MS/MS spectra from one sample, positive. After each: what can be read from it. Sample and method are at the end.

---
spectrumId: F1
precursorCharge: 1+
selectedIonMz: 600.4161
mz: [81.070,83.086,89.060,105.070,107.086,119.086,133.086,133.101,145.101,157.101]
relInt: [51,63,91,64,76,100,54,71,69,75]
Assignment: By mass alone: 157.101 C12H13+, 145.101 C11H13+, 133.101 C10H13+, 133.086 C6H13O3+, 119.086 C9H11+, 107.086 C8H11+, 105.070 C8H9+, 89.060 C4H9O2+, 83.086 C6H11+, 81.070 C6H9+. No formula scored well. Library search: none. Eluted at 10.8 min.

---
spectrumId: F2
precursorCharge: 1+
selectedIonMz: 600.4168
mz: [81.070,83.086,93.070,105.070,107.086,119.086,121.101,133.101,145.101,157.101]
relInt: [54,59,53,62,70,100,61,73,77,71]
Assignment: By mass alone: 157.101 C12H13+, 145.101 C11H13+, 133.101 C10H13+, 119.086 C9H11+, 107.086 C8H11+, 105.070 C8H9+, 93.070 C7H9+, 83.086 C6H11+, 81.070 C6H9+. Formula candidates: C36H59NO4P+ (100% of fragment height). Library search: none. Eluted at 10.9 min.

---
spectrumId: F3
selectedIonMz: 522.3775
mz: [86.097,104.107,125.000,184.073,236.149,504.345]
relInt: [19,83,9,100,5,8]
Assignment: By mass alone: 104.107 C5H14NO+, 86.097 C5H12N+. No formula scored well. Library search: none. Eluted at 10.3 min.

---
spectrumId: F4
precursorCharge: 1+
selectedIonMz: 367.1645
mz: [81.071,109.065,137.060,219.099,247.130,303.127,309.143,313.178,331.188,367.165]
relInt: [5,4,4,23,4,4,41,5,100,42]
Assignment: Best ion formula, uncertain: C18H29ClNaO4+. (p = 0.77). Eluted at 9.1 min.
Peaks:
367.165: C18H29ClNaO4+ precursor
331.188: C18H28NaO4+ (loss of HCl)
219.099: C11H16NaO3+
137.060: C8H9O2+
81.071: C6H9+

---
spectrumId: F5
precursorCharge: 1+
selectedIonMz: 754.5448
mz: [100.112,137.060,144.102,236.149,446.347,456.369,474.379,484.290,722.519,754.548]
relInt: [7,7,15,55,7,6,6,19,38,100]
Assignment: Precursor loses CH4O to 722.519. Formula candidates: C42H76NO10+ (94% of fragment height). Top candidate: [M+H]+ of C42H75NO10. Under C42H76NO10+: main product ions: 722.519 C41H72NO9+, 484.290 C25H42NO8+, 474.379 C26H52NO6+, 456.369 C26H50NO5+, 446.347 C24H48NO6+, 236.149 C10H22NO5+, 144.102 C7H14NO2+, 137.060 C8H9O2+, 100.112 C6H14N+. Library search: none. Eluted at 10.7 min.

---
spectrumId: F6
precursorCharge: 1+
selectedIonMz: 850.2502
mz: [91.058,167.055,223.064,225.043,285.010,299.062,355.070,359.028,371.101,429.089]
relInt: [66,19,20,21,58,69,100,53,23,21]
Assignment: Reads as siloxane background ion. (p = 0.95). Eluted at 11.2 min.

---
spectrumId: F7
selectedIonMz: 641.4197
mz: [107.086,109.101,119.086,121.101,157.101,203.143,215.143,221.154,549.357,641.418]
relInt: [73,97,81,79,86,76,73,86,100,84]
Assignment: Ion formula C42H57O5+; adduct and structure open. (p = 0.95). Eluted at 11.0 min.
Peaks:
641.418: C42H57O5+ precursor
549.357: C35H49O5+ (loss of C7H8)
221.154: C14H21O2+
215.143: C15H19O+
203.143: C14H19O+
157.101: C12H13+
119.086: C9H11+
109.101: C8H13+
107.086: C8H11+
Candidates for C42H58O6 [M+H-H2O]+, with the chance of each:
Fucoxanthin, CC(=O)OC1CC(C)(C)C(=C=CC(C)=CC=CC(C)=CC=CC=C(C)C=CC=C(C)C(=O)CC23OC2(C)CC(O)CC3(C)C)C(C)(O)C1: 0.23
something else: 0.77

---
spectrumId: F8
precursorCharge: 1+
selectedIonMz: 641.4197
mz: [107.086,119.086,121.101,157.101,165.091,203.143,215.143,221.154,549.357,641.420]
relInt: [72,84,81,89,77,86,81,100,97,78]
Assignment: Ion formula C42H57O5+; adduct and structure open. (p = 0.95). Eluted at 10.5 min.
Peaks:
641.420: C42H57O5+ precursor
549.357: C35H49O5+ (loss of C7H8)
221.154: C14H21O2+
215.143: C15H19O+
203.143: C14H19O+
165.091: C10H13O2+
157.101: C12H13+
119.086: C9H11+
107.086: C8H11+
Candidates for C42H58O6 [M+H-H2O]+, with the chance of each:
Fucoxanthin, CC(=O)OC1CC(C)(C)C(=C=CC(C)=CC=CC(C)=CC=CC=C(C)C=CC=C(C)C(=O)CC23OC2(C)CC(O)CC3(C)C)C(C)(O)C1: 0.23
something else: 0.77

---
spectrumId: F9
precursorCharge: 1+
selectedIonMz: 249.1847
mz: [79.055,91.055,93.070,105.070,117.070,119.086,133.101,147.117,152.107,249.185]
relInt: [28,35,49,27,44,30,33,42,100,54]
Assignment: Ion formula C16H25O2+; adduct and structure open. (p = 1.00). Eluted at 9.5 min.
Peaks:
249.185: C16H25O2+ precursor
147.117: C11H15+
133.101: C10H13+
119.086: C9H11+
117.070: C9H9+
105.070: C8H9+
93.070: C7H9+
91.055: C7H7+
79.055: C6H7+

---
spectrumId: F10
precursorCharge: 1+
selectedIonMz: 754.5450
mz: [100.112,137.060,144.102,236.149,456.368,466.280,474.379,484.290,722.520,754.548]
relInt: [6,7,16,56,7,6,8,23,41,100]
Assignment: Precursor loses CH4O to 722.520. Formula candidates: C42H76NO10+ (91% of fragment height). Top candidate: [M+H]+ of C42H75NO10. Under C42H76NO10+: main product ions: 722.520 C41H72NO9+, 484.290 C25H42NO8+, 474.379 C26H52NO6+, 466.280 C25H40NO7+, 456.368 C26H50NO5+, 236.149 C10H22NO5+, 144.102 C7H14NO2+, 137.060 C8H9O2+, 100.112 C6H14N+. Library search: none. Eluted at 10.9 min.

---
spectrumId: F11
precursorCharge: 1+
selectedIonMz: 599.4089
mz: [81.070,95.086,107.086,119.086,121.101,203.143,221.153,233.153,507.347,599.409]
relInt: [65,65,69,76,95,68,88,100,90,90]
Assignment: Best ion formula, uncertain: C40H55O4+. (p = 0.79). Eluted at 9.8 min.
Peaks:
599.409: C40H55O4+ precursor
507.347: C33H47O4+ (loss of C7H8)
233.153: C15H21O2+
221.153: C14H21O2+
203.143: C14H19O+
119.086: C9H11+
107.086: C8H11+
95.086: C7H11+
81.070: C6H9+

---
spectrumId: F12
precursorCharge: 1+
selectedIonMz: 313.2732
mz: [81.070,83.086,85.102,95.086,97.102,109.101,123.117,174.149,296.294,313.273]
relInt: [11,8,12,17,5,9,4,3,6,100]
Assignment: A weak lead: MG 16:0, C19H38O4, [M+H-H2O]+. (p = 0.53). Eluted at 10.2 min.
Peaks:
313.273: C19H37O3+ precursor
123.117: C9H15+
109.101: C8H13+
97.102: C7H13+
95.086: C7H11+
85.102: C6H13+
83.086: C6H11+
81.070: C6H9+

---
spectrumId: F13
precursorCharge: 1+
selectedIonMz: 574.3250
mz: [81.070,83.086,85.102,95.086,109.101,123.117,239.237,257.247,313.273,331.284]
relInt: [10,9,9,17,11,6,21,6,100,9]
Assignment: A weak lead: SQMG 16:0, C25H48O11S, [M+NH4]+. (p = 0.59). Eluted at 10.0 min.
Peaks:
331.284: C19H39O4+
313.273: C19H37O3+
257.247: C16H33O2+
239.237: C16H31O+
123.117: C9H15+
109.101: C8H13+
95.086: C7H11+
85.102: C6H13+
83.086: C6H11+
81.070: C6H9+

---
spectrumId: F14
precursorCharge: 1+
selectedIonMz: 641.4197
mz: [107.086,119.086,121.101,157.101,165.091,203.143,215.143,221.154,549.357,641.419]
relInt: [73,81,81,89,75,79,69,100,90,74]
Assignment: Ion formula C42H57O5+; adduct and structure open. (p = 0.95). Eluted at 10.8 min.
Peaks:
641.419: C42H57O5+ precursor
549.357: C35H49O5+ (loss of C7H8)
221.154: C14H21O2+
215.143: C15H19O+
203.143: C14H19O+
165.091: C10H13O2+
157.101: C12H13+
119.086: C9H11+
107.086: C8H11+
Candidates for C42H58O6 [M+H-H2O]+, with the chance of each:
Fucoxanthin, CC(=O)OC1CC(C)(C)C(=C=CC(C)=CC=CC(C)=CC=CC=C(C)C=CC=C(C)C(=O)CC23OC2(C)CC(O)CC3(C)C)C(C)(O)C1: 0.23
something else: 0.77

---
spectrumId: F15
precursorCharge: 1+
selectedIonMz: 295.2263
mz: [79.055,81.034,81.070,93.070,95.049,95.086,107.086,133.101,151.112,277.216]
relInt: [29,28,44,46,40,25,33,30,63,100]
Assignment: A weak lead: FA 18:3;O, C18H30O3, [M+H]+. (p = 0.55). Eluted at 10.4 min.
Peaks:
277.216: C18H29O2+ (loss of H2O)
151.112: C10H15O+
133.101: C10H13+
107.086: C8H11+
95.086: C7H11+
95.049: C6H7O+
93.070: C7H9+
81.070: C6H9+
81.034: C5H5O+
79.055: C6H7+

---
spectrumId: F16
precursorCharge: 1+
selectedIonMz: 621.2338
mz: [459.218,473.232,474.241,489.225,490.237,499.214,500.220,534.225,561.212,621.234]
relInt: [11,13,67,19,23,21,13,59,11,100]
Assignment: Formula candidates: C35H33N4O7+ (86% of fragment height). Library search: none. Eluted at 11.1 min.

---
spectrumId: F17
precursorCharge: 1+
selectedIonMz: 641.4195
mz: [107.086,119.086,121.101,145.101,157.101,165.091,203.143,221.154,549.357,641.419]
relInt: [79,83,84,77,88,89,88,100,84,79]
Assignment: Ion formula C42H57O5+; adduct and structure open. Class: Prenol lipids. (p = 0.95). Eluted at 10.7 min.
Peaks:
641.419: C42H57O5+ precursor
549.357: C35H49O5+ (loss of C7H8)
221.154: C14H21O2+
203.143: C14H19O+
165.091: C10H13O2+
157.101: C12H13+
145.101: C11H13+
119.086: C9H11+
107.086: C8H11+
Candidates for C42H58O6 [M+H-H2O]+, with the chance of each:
Fucoxanthin, CC(=O)OC1CC(C)(C)C(=C=CC(C)=CC=CC(C)=CC=CC=C(C)C=CC=C(C)C(=O)CC23OC2(C)CC(O)CC3(C)C)C(C)(O)C1: 0.23
something else: 0.77

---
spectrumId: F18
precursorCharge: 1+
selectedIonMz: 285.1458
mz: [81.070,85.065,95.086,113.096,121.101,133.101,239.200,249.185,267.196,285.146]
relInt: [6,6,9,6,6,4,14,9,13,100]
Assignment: By mass alone: 133.101 C10H13+, 113.096 C7H13O+, 95.086 C7H11+, 85.065 C5H9O+, 81.070 C6H9+. No formula scored well. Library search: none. Eluted at 9.1 min.

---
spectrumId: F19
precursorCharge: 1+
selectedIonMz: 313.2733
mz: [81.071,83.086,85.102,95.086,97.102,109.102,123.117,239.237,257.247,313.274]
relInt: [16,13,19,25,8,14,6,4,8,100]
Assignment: Probably MG 16:0, C19H38O4, as [M+H-H2O]+. (p = 0.86). Eluted at 10.5 min.
Peaks:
313.274: C19H37O3+ precursor
257.247: C16H33O2+ (loss of C3H4O)
239.237: C16H31O+ (loss of C3H6O2)
123.117: C9H15+
109.102: C8H13+
97.102: C7H13+
95.086: C7H11+
85.102: C6H13+
83.086: C6H11+
81.071: C6H9+

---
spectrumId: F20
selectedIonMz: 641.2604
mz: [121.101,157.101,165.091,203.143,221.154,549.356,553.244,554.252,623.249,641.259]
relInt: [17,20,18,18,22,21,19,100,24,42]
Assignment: Ion C35H37N4O8+, likely [M+H]+ of C35H36N4O8; structure open. This scan alone may not settle the call. (p = 0.90). Eluted at 10.9 min.
Peaks:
641.259: C35H37N4O8+ precursor
623.249: C35H35N4O7+ (loss of H2O)
553.244: C32H33N4O5+ (loss of C3H4O3)
221.154: C14H21O2+
203.143: C14H19O+
165.091: C10H13O2+
157.101: C12H13+

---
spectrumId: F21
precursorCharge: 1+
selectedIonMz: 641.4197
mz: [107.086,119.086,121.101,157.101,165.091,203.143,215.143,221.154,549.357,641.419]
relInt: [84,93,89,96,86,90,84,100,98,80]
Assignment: Ion formula C42H57O5+; adduct and structure open. (p = 0.95). Eluted at 10.5 min.
Peaks:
641.419: C42H57O5+ precursor
549.357: C35H49O5+ (loss of C7H8)
221.154: C14H21O2+
215.143: C15H19O+
203.143: C14H19O+
165.091: C10H13O2+
157.101: C12H13+
119.086: C9H11+
107.086: C8H11+
Candidates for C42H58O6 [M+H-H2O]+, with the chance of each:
Fucoxanthin, CC(=O)OC1CC(C)(C)C(=C=CC(C)=CC=CC(C)=CC=CC=C(C)C=CC=C(C)C(=O)CC23OC2(C)CC(O)CC3(C)C)C(C)(O)C1: 0.23
something else: 0.77

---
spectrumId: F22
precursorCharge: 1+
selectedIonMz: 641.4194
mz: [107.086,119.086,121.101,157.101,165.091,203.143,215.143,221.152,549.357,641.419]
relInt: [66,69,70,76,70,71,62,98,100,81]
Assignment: Ion formula C42H57O5+; adduct and structure open. Class: Prenol lipids. (p = 0.95). Eluted at 10.6 min.
Peaks:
641.419: C42H57O5+ precursor
549.357: C35H49O5+ (loss of C7H8)
215.143: C15H19O+
203.143: C14H19O+
165.091: C10H13O2+
157.101: C12H13+
119.086: C9H11+
107.086: C8H11+
Candidates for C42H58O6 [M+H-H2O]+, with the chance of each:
Fucoxanthin, CC(=O)OC1CC(C)(C)C(=C=CC(C)=CC=CC(C)=CC=CC=C(C)C=CC=C(C)C(=O)CC23OC2(C)CC(O)CC3(C)C)C(C)(O)C1: 0.23
something else: 0.77

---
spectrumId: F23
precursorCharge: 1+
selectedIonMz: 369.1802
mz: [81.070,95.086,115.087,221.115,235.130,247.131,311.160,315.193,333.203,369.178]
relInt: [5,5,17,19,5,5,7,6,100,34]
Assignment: Best ion formula, uncertain: C21H25N2O4+. Another ion of the same compound would help confirm this. Much of the strong signal is not assigned to this ion. Eluted at 9.4 min.

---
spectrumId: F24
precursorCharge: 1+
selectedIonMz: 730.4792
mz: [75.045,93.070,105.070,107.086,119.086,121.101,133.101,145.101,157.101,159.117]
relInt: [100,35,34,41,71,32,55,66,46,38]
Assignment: By mass alone: 159.117 C12H15+, 157.101 C12H13+, 145.101 C11H13+, 133.101 C10H13+, 119.086 C9H11+, 107.086 C8H11+, 105.070 C8H9+, 93.070 C7H9+. No formula scored well. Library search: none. Eluted at 11.0 min.

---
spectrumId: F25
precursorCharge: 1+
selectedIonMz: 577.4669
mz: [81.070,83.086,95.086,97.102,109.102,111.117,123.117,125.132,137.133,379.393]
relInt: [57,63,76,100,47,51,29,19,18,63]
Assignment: [M+H]+ of C32H64O8; probably CC(O)CCCCCCCCCCCCCCCCCCCCCC(O)CCOC1OC(CO)C(O)C(O)C1O or a near isomer. Class: Fatty Acyls. (p = 0.77). Eluted at 11.1 min.
Peaks:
379.393: C26H51O+
137.133: C10H17+
125.132: C9H17+
123.117: C9H15+
111.117: C8H15+
109.102: C8H13+
97.102: C7H13+
95.086: C7H11+
83.086: C6H11+
81.070: C6H9+
Candidates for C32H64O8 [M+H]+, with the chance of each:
CC(O)CCCCCCCCCCCCCCCCCCCCCC(O)CCOC1OC(CO)C(O)C(O)C1O: 0.77
something else: 0.23

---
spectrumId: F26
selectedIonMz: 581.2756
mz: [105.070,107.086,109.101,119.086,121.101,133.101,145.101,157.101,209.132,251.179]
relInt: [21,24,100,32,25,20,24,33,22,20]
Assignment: By mass alone: 157.101 C12H13+, 145.101 C11H13+, 133.101 C10H13+, 119.086 C9H11+, 109.101 C8H13+, 107.086 C8H11+, 105.070 C8H9+. Formula candidates: C33H41O9+ (100% of fragment height); C34H37N4O5+ (100% of fragment height). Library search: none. Eluted at 11.2 min.

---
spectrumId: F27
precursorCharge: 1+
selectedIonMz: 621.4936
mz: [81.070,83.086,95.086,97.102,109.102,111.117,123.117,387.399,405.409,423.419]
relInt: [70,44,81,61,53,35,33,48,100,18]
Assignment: Ion formula C34H69O9+; adduct and structure open. (p = 0.99). Eluted at 10.9 min.
Peaks:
423.419: C28H55O2+
123.117: C9H15+
111.117: C8H15+
109.102: C8H13+
97.102: C7H13+
95.086: C7H11+
83.086: C6H11+
81.070: C6H9+

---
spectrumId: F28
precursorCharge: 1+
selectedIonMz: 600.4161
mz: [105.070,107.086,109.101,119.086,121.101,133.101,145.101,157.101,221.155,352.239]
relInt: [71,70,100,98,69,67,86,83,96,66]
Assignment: By mass alone: 157.101 C12H13+, 145.101 C11H13+, 133.101 C10H13+, 119.086 C9H11+, 109.101 C8H13+, 107.086 C8H11+, 105.070 C8H9+. Formula candidates: C36H59NO4P+ (100% of fragment height). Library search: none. Eluted at 11.0 min.

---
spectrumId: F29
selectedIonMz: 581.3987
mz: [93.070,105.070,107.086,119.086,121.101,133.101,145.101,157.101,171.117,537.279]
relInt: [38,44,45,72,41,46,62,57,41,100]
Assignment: Ion C40H53O3+, likely [M+H]+ of C40H52O3; structure open. (p = 0.79). Eluted at 10.9 min.
Peaks:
171.117: C13H15+
157.101: C12H13+
145.101: C11H13+
133.101: C10H13+
119.086: C9H11+
107.086: C8H11+
105.070: C8H9+
93.070: C7H9+

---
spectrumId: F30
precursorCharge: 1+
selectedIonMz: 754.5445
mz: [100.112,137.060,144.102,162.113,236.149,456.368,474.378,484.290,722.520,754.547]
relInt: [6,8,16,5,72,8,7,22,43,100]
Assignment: Precursor loses CH4O to 722.520. By mass alone: 162.113 C7H16NO3+, 144.102 C7H14NO2+, 137.060 C8H9O2+, 100.112 C6H14N+. No formula scored well. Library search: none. Eluted at 11.0 min.

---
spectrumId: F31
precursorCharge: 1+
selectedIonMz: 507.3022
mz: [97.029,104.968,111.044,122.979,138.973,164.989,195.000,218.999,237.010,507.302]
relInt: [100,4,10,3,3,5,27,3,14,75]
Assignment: By mass alone: 111.044 C6H7O2+, 97.029 C5H5O2+. Formula candidates: C22H43N4O9+ (78% of fragment height). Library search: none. Eluted at 9.9 min.

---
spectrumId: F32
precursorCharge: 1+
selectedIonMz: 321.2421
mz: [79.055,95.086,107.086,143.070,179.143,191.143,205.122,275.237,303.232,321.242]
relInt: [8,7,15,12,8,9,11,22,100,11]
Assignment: Tentatively 12,15-Epoxy-13,14-dimethyloctadeca-12,14,16-trienoic acid, CC=Cc1oc(CCCCCCCCCCC(=O)O)c(C)c1C or a related isomer (C20H32O3, [M+H]+). (p = 0.56). Eluted at 9.2 min.
Peaks:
321.242: C20H33O3+ precursor
303.232: C20H31O2+ (loss of H2O)
275.237: C19H31O+ (loss of CH2O2)
205.122: C13H17O2+
191.143: C13H19O+
179.143: C12H19O+
143.070: C7H11O3+
107.086: C8H11+
95.086: C7H11+
79.055: C6H7+
Candidates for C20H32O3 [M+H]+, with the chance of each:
12,15-Epoxy-13,14-dimethyloctadeca-12,14,16-trienoic acid, CC=Cc1oc(CCCCCCCCCCC(=O)O)c(C)c1C: 0.56
6-Oxocativic acid, CC1=CC(=O)C2C(C)(C)CCCC2(C)C1CCC(C)CC(=O)O: 0.06
something else: 0.38

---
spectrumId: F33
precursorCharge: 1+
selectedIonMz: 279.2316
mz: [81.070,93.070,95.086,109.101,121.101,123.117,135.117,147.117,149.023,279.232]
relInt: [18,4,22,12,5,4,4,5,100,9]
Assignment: Ion formula C18H31O2+; adduct and structure open. Much of the strong signal is not assigned to this ion. Eluted at 10.5 min.

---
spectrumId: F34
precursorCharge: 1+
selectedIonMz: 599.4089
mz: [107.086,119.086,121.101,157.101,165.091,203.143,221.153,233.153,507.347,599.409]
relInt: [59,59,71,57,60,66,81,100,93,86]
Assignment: Best ion formula, uncertain: C40H55O4+. (p = 0.79). Eluted at 9.7 min.
Peaks:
599.409: C40H55O4+ precursor
507.347: C33H47O4+ (loss of C7H8)
233.153: C15H21O2+
221.153: C14H21O2+
203.143: C14H19O+
165.091: C10H13O2+
157.101: C12H13+
119.086: C9H11+
107.086: C8H11+

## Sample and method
Source given for the study: environmental samples
Mass spectrometer: Q Exactive
Preparation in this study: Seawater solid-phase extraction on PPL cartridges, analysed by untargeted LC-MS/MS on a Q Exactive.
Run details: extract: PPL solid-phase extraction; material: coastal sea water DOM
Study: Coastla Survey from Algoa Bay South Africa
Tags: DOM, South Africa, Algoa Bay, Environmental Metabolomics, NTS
